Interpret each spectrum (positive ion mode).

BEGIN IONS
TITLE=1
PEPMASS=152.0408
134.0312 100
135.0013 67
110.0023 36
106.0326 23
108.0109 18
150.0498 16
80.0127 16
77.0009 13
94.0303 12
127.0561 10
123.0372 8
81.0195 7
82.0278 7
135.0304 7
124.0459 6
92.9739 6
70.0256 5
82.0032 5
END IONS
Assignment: Neutral losses: H2O to 134.0312. It comes off at 0.3 min.

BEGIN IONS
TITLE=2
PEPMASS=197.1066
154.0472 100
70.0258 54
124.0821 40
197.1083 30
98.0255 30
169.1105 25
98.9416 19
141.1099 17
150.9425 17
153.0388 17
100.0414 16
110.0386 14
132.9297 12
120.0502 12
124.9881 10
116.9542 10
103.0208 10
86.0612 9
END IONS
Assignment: Neutral losses: CO to 169.1105. It comes off at 0.6 min.

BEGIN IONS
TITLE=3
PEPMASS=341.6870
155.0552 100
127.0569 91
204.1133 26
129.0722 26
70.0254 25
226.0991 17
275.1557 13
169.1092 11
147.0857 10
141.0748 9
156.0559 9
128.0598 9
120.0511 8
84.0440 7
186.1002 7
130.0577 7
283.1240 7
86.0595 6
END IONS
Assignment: Small ions: 86.0595 C4H8NO+, 84.0440 C4H6NO+. It comes off at 0.7 min.

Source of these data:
Source: Bacillus sp.
Acquired on: impact HD
Study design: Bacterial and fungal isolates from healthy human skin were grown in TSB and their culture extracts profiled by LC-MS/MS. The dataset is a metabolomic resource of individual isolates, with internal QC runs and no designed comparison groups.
Setting: human skin isolate
Material: culture extract of skin isolate
Medium: TSB
Extract: SPE HLB, 100% MeOH elution
Dataset: Human Skin Microbiome Isolates
